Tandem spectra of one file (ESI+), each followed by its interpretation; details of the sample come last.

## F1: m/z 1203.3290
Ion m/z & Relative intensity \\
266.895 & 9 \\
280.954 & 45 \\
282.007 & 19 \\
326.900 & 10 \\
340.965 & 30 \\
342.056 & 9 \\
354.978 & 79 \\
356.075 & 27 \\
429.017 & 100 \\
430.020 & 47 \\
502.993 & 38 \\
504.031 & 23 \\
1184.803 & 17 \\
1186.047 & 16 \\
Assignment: Likely siloxane background ion. A better scan would help confirm this. (p = 0.93). Retention time: 25.7 min.

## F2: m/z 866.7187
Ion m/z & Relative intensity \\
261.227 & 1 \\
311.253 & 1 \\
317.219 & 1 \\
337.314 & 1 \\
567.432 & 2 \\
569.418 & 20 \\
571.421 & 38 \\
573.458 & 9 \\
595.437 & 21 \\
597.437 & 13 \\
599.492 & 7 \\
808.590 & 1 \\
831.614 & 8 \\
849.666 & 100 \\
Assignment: Ion formula C55H96NO6+; adduct and structure open. A better scan would help confirm this. Some main peaks are unassigned, so the spectrum may be mixed. Retention time: 25.7 min.

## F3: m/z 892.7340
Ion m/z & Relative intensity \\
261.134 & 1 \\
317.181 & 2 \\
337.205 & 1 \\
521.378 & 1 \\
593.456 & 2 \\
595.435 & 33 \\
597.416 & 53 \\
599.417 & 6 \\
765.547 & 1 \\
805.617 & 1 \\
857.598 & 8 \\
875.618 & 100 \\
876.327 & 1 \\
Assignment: Ion formula C57H98NO6+; adduct and structure open. A better scan would help confirm this. Some main peaks are unassigned, so the spectrum may be mixed. Retention time: 25.7 min.

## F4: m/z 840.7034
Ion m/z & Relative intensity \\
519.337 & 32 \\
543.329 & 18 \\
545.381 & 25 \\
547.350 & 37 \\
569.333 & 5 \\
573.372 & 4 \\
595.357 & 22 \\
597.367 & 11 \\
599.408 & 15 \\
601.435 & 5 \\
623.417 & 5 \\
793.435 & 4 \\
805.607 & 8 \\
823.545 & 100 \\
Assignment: Ion formula C53H94NO6+; adduct and structure open. A better scan would help confirm this. Some main peaks are unassigned, so the spectrum may be mixed. Retention time: 25.7 min.

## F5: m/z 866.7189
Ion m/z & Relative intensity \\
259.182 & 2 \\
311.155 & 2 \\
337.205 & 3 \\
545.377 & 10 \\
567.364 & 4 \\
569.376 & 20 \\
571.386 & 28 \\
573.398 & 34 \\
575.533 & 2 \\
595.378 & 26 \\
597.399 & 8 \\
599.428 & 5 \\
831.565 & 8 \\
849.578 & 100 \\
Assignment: Ion formula probably C55H96NO6+. Some main peaks are unassigned, so the spectrum may be mixed. Retention time: 25.8 min.

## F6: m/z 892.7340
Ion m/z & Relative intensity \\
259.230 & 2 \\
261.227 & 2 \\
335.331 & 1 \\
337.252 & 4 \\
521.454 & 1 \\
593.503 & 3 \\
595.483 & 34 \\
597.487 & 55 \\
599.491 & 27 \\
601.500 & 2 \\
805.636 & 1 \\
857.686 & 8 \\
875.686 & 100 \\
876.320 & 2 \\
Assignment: Ion formula probably C57H98NO6+. Retention time: 25.9 min.

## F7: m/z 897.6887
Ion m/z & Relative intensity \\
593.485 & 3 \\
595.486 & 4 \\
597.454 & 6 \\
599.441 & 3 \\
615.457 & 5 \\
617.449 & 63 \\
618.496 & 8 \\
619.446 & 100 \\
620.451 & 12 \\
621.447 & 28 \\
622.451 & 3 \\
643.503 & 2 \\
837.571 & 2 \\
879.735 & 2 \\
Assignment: Ion formula C57H94NaO6+; adduct and structure open. A better scan would help confirm this. Retention time: 25.9 min.

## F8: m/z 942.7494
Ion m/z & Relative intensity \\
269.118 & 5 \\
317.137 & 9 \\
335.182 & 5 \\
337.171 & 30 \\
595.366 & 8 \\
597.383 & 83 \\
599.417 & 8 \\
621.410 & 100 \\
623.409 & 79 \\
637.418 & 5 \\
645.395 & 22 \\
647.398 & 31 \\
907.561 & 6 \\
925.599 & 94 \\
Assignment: Ion formula probably C61H100NO6+. Some main peaks are unassigned, so the spectrum may be mixed. Retention time: 25.9 min.

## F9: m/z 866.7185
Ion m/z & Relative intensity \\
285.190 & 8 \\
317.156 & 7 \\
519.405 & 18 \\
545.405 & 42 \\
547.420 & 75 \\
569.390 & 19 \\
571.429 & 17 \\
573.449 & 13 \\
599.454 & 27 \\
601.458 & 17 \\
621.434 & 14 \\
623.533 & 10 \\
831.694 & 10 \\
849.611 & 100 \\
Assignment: Ion formula probably C55H96NO6+. Likely class: Glycerolipids. (p = 0.79). Retention time: 26.0 min.

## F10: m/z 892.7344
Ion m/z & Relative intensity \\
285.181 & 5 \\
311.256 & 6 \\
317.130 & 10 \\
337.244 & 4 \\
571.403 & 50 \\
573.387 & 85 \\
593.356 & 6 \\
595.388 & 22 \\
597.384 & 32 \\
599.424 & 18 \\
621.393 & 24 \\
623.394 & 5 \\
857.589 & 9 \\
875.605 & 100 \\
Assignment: Ion formula probably C57H98NO6+. A better scan would help confirm this. Some main peaks are unassigned, so the spectrum may be mixed. Retention time: 26.0 min.

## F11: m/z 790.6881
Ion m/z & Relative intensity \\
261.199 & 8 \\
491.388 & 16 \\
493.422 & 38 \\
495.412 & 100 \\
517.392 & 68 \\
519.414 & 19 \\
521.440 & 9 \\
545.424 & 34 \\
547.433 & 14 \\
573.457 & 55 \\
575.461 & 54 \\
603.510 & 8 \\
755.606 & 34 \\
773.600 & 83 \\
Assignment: Fragments: 547.433 C34H59O5+, 493.422 C31H57O4+. Ion formula probably C49H92NO6+. Some main peaks are unassigned, so the spectrum may be mixed. Retention time: 26.0 min.

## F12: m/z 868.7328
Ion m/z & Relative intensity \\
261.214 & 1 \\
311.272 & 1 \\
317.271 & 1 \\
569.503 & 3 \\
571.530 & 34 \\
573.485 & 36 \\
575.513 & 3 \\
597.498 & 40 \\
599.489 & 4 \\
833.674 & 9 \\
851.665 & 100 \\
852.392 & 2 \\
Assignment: Ion formula probably C55H98NO6+. A better scan would help confirm this. Retention time: 26.1 min.

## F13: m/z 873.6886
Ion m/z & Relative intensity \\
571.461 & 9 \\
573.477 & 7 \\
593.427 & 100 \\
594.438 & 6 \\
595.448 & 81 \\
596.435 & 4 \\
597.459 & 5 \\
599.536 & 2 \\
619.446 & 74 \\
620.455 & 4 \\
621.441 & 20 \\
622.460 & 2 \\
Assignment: Ion formula C55H94NaO6+; adduct and structure open. A better scan would help confirm this. Retention time: 26.1 min.

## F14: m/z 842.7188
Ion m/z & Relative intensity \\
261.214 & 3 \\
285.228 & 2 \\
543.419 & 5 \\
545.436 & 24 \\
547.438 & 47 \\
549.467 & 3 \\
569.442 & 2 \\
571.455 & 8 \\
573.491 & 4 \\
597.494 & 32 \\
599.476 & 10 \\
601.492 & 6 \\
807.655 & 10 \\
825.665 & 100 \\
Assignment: Ion formula probably C53H96NO6+. Some main peaks are unassigned, so the spectrum may be mixed. Retention time: 26.2 min.

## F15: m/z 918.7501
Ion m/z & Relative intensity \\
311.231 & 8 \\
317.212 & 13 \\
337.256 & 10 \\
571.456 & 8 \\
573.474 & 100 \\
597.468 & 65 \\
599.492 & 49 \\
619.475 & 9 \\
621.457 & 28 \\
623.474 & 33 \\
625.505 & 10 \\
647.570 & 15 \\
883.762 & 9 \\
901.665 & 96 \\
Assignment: Ion formula C59H100NO6+; adduct and structure open. Retention time: 26.2 min.

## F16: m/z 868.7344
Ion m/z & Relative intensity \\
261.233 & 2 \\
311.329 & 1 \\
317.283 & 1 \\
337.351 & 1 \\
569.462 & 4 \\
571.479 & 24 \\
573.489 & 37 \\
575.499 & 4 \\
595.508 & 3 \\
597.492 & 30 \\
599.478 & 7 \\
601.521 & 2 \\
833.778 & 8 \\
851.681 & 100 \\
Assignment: Ion formula C55H98NO6+; adduct and structure open. Some main peaks are unassigned, so the spectrum may be mixed. Retention time: 26.2 min.

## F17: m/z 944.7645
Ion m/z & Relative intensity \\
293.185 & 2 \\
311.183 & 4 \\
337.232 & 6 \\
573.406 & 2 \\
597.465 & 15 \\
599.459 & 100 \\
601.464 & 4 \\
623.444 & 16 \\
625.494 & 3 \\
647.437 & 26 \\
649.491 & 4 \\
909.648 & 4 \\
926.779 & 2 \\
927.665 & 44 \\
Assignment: Ion formula C61H102NO6+; adduct and structure open. A better scan would help confirm this. Retention time: 26.3 min.

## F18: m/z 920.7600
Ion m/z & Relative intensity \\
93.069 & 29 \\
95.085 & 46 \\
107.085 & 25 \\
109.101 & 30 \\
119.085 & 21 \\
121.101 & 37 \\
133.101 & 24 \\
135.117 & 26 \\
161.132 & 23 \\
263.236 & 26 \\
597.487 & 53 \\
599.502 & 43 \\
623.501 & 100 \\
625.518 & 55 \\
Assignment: Main product ions: 625.518 C41H69O4+, 623.501 C41H67O4+, 597.487 C39H65O4+. Ion formula probably C59H102NO6+. Retention time: 26.3 min.

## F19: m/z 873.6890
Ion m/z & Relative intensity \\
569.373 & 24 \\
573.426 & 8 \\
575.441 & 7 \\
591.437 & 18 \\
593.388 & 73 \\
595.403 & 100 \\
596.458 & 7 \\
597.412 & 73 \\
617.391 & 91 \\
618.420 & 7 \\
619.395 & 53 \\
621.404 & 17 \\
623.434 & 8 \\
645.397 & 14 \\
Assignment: Ion formula C55H94NaO6+; adduct and structure open. A better scan would help confirm this. Retention time: 26.3 min.

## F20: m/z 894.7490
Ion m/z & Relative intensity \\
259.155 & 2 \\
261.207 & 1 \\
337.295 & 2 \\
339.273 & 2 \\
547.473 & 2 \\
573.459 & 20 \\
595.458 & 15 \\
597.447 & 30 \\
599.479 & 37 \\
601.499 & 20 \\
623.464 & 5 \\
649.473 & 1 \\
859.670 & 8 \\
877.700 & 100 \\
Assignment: Peaks explained: 623.464 C40H63O5+, 597.447 C38H61O5+. Ion formula probably C57H100NO6+. Some main peaks are unassigned, so the spectrum may be mixed. Retention time: 26.4 min.

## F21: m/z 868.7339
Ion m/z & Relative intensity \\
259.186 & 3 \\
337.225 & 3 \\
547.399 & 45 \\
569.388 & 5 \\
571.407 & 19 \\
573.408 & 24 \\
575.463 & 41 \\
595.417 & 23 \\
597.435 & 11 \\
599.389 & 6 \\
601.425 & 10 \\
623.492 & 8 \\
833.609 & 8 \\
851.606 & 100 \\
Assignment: Assigned ions: 575.463 C36H63O5+, 547.399 C33H55O6+. Ion formula probably C55H98NO6+. Some main peaks are unassigned, so the spectrum may be mixed. Retention time: 26.4 min.

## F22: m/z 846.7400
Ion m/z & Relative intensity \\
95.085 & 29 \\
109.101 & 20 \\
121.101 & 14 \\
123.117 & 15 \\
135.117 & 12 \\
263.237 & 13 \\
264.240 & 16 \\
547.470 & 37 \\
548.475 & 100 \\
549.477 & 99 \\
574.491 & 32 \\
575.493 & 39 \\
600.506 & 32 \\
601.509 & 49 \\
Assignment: Ion formula probably C53H98NO6+. The selected precursor is its M+2 isotope peak. Retention time: 26.5 min.

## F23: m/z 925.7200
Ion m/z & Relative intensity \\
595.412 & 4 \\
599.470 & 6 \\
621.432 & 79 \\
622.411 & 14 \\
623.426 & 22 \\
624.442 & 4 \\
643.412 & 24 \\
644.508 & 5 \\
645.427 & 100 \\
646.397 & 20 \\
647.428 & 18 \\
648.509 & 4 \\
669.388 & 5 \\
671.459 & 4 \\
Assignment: Ion formula C59H98NaO6+; adduct and structure open. A better scan would help confirm this. Retention time: 26.5 min.

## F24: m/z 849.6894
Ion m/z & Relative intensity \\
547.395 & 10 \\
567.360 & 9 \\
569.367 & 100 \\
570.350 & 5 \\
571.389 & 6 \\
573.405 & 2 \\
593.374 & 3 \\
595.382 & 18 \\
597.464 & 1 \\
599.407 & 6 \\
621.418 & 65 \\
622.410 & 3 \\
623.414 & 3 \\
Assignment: Ion formula C53H94NaO6+; adduct and structure open. A better scan would help confirm this. Retention time: 26.6 min.

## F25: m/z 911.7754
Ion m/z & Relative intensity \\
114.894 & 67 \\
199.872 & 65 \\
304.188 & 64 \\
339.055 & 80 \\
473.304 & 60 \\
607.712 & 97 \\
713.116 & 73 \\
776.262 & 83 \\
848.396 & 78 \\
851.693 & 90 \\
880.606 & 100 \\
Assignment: Ion formula probably C57H103N2O6+. Another ion of the same compound would help confirm this. Retention time: 26.6 min.

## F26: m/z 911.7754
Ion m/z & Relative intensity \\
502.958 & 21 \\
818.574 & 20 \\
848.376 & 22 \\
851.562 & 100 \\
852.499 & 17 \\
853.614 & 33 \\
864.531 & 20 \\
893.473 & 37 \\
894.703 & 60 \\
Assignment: Ion formula probably C57H103N2O6+. Another ion of the same compound would help confirm this. Retention time: 26.6 min.

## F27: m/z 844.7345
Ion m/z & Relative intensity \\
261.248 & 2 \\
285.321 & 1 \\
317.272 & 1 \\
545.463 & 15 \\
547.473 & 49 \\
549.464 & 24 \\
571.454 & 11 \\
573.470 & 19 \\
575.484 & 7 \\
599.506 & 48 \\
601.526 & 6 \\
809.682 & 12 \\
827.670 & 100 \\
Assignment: Ion formula C53H98NO6+; adduct and structure open. Retention time: 26.6 min.

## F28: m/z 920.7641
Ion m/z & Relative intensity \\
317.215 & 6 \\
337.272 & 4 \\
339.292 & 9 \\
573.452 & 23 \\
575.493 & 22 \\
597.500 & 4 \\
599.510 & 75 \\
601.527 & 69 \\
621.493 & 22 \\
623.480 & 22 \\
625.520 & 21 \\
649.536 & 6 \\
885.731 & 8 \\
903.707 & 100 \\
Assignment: Peaks explained: 885.731 C59H97O5+, 649.536 C40H73O6+, 625.520 C41H69O4+. Ion formula C59H102NO6+; adduct and structure open. Likely class: Glycerolipids. (p = 0.95). Retention time: 26.6 min.

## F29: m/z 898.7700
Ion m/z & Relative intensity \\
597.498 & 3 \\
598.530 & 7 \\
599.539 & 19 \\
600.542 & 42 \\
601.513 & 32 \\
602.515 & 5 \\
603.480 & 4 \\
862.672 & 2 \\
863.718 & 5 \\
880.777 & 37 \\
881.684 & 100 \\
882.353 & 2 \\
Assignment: Ion formula probably C57H102NO6+. The selected precursor is its M+2 isotope peak. Retention time: 26.6 min.

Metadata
Source: Homo sapiens
Mass spectrometer: LTQ Velos ETD
Run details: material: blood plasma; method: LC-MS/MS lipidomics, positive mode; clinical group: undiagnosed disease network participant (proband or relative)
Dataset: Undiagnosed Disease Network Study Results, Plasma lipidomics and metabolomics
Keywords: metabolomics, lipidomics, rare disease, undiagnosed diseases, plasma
